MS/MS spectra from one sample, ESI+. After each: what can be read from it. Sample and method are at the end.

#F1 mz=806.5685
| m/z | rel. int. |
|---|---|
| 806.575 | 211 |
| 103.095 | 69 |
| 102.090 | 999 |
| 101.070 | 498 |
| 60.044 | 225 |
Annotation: By mass alone: 101.070 C4H9N2O+, 60.044 C2H6NO+. RT 686 s.

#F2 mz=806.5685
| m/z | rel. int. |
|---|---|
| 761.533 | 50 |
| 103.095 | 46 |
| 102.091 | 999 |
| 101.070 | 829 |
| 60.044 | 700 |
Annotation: By mass alone: 101.070 C4H9N2O+, 60.044 C2H6NO+. RT 686 s.

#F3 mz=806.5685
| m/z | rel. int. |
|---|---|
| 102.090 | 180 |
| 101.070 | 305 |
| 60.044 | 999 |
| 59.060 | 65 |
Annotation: By mass alone: 101.070 C4H9N2O+, 60.044 C2H6NO+, 59.060 C2H7N2+. RT 686 s.

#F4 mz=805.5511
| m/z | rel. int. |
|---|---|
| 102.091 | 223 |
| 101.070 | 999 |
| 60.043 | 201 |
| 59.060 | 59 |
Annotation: By mass alone: 101.070 C4H9N2O+, 60.043 C2H6NO+, 59.060 C2H7N2+. RT 688 s.

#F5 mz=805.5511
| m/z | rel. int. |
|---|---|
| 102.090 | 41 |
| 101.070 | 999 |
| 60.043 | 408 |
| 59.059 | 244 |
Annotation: By mass alone: 101.070 C4H9N2O+, 60.043 C2H6NO+. RT 688 s.

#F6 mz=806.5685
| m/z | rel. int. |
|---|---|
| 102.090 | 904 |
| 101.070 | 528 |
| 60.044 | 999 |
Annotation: By mass alone: 101.070 C4H9N2O+, 60.044 C2H6NO+. RT 689 s.

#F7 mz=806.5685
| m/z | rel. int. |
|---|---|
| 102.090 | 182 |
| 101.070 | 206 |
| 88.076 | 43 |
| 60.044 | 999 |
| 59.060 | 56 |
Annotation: By mass alone: 101.070 C4H9N2O+, 60.044 C2H6NO+, 59.060 C2H7N2+. RT 689 s.

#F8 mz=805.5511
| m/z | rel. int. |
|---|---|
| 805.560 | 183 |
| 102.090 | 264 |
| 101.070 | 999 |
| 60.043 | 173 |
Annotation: By mass alone: 101.070 C4H9N2O+, 60.043 C2H6NO+. RT 690 s.

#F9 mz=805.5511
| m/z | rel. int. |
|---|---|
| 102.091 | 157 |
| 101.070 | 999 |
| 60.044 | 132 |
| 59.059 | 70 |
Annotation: By mass alone: 101.070 C4H9N2O+, 60.044 C2H6NO+. RT 690 s.

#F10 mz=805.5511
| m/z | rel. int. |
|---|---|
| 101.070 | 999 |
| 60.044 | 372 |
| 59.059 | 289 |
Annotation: By mass alone: 101.070 C4H9N2O+, 60.044 C2H6NO+, 59.059 C2H7N2+. RT 690 s.

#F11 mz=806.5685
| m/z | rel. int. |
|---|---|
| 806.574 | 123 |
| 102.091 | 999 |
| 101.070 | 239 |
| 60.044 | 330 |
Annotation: By mass alone: 101.070 C4H9N2O+, 60.044 C2H6NO+. RT 691 s.

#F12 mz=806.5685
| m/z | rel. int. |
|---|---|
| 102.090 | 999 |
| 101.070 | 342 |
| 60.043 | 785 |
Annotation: By mass alone: 101.070 C4H9N2O+, 60.043 C2H6NO+. RT 691 s.

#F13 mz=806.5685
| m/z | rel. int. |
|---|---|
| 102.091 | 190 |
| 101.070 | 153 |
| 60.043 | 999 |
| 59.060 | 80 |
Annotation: By mass alone: 101.070 C4H9N2O+, 60.043 C2H6NO+, 59.060 C2H7N2+. RT 691 s.

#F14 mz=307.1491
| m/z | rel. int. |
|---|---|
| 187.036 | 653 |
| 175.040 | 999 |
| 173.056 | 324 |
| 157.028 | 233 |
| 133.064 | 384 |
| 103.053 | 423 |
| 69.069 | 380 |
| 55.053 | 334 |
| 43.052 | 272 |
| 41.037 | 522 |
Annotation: By mass alone: 69.069 C5H9+, 41.037 C3H5+. RT 700 s.

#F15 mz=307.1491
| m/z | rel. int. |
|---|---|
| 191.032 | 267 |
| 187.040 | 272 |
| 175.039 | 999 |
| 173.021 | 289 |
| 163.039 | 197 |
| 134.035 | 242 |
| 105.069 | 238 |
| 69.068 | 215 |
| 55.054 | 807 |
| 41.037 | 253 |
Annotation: By mass alone: 105.069 C8H9+, 55.054 C4H7+. RT 703 s.

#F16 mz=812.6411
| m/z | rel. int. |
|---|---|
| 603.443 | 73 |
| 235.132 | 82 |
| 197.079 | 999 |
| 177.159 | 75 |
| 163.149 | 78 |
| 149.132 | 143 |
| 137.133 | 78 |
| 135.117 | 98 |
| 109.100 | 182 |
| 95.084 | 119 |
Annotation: By mass alone: 149.132 C11H17+, 137.133 C10H17+, 135.117 C10H15+. RT 707 s.

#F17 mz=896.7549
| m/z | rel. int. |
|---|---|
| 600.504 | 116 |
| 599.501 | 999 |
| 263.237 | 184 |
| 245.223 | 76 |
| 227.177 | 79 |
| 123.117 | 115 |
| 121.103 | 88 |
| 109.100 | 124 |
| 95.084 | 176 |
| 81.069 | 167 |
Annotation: By mass alone: 123.117 C9H15+, 81.069 C6H9+. RT 724 s.

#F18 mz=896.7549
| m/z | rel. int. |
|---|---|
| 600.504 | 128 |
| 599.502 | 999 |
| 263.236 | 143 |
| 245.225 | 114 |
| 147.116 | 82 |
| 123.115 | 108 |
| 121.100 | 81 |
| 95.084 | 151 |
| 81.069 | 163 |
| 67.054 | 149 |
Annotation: By mass alone: 121.100 C9H13+, 81.069 C6H9+, 67.054 C5H7+. RT 726 s.

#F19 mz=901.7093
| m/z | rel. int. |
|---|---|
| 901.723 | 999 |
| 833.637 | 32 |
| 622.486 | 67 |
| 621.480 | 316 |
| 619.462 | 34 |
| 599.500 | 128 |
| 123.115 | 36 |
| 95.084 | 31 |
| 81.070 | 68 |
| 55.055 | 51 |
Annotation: By mass alone: 81.070 C6H9+, 55.055 C4H7+. RT 726 s.

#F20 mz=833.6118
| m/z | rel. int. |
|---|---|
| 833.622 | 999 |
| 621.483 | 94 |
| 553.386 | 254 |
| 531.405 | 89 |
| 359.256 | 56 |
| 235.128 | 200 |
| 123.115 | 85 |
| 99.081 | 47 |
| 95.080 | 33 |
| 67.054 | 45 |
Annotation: By mass alone: 99.081 C6H11O+, 67.054 C5H7+. RT 727 s.

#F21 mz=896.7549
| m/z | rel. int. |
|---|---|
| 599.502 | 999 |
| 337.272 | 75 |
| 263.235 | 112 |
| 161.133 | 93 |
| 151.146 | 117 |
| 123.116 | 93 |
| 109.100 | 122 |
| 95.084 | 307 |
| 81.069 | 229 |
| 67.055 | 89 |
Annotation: By mass alone: 161.133 C12H17+, 123.116 C9H15+, 109.100 C8H13+, 81.069 C6H9+, 67.055 C5H7+. RT 728 s.

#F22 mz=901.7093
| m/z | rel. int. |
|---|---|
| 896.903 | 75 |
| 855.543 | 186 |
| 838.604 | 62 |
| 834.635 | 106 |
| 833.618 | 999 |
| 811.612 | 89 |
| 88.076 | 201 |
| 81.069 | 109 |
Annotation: By mass alone: 88.076 C4H10NO+, 81.069 C6H9+. RT 728 s.

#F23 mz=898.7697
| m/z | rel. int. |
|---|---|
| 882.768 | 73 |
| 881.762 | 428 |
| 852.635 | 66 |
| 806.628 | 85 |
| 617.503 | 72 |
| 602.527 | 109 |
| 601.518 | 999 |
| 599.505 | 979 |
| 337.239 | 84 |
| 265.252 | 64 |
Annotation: Ion formula probably C57H102NO6+. What was isolated is the M+2 isotope of that ion. RT 736 s.

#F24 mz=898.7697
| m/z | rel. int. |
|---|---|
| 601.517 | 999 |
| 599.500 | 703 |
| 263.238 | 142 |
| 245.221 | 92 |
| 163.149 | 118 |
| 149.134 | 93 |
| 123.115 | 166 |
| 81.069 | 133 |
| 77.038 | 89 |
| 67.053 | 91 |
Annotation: Ion formula probably C57H102NO6+. RT 736 s.

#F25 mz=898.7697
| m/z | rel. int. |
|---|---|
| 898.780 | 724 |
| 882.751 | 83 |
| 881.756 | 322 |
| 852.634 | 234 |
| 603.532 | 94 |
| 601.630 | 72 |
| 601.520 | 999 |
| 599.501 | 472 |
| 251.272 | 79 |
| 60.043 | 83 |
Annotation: Ion formula probably C53H104NO9+. This spectrum alone may not be enough to confirm it. RT 738 s.

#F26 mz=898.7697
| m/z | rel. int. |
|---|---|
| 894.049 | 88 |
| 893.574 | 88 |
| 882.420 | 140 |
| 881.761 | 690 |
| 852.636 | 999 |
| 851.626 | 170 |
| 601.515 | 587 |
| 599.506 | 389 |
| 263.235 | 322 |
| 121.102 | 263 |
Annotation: Ion formula probably C57H102NO6+. What was isolated is the M+2 isotope of that ion. RT 740 s.

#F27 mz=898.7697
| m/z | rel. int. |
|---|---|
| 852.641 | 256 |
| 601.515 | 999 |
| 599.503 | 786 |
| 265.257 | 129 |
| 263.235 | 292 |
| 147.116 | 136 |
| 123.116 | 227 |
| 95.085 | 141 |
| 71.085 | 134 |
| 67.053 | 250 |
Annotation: Ion formula probably C57H102NO6+. RT 740 s.

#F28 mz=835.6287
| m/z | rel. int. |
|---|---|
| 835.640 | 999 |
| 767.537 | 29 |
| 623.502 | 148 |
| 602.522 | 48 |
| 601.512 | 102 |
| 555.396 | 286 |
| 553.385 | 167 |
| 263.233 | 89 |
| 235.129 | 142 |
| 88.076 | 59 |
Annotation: By mass alone: 88.076 C4H10NO+. RT 743 s.

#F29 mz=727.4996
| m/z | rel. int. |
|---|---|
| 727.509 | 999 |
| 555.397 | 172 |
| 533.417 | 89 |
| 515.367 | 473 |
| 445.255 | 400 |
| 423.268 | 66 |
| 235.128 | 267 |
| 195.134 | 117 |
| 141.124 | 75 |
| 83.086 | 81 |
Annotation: Tentative formulas, best first: C39H72N2O8P+ 0.18. By mass alone: 83.086 C6H11+. RT 757 s.

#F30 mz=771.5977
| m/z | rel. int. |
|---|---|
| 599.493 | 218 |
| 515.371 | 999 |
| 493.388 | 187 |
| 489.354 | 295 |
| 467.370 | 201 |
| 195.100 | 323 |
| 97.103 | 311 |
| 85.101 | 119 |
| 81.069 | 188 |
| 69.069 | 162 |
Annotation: By mass alone: 85.101 C6H13+, 81.069 C6H9+, 69.069 C5H9+. RT 762 s.

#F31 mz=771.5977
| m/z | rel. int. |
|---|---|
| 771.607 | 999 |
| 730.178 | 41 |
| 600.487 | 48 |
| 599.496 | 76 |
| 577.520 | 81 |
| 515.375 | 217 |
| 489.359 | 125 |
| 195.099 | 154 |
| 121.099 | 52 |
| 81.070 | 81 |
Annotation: By mass alone: 81.070 C6H9+. RT 764 s.

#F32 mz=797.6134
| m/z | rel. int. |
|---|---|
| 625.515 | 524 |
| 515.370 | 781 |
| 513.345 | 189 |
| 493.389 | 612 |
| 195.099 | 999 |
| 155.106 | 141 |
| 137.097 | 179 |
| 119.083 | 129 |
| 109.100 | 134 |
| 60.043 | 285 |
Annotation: By mass alone: 137.097 C9H13O+. RT 765 s.

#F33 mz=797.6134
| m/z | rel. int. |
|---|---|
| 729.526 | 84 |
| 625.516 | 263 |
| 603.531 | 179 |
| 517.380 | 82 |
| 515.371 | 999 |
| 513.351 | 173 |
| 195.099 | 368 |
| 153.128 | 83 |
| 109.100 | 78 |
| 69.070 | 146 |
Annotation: By mass alone: 153.128 C10H17O+, 69.070 C5H9+. RT 769 s.

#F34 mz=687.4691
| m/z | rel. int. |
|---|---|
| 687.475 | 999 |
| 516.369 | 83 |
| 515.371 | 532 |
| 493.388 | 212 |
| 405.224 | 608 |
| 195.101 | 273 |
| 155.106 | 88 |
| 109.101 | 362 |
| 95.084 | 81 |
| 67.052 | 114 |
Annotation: By mass alone: 109.101 C8H13+. RT 770 s.

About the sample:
Organism or sample type: Penicillium atrosanguineum
Acquired on: 6545 Q-TOF LC/MS
Preparation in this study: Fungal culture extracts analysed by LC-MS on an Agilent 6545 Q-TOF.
Project: Phoenicin switch: Penicillium atrosanguineum on various growth media
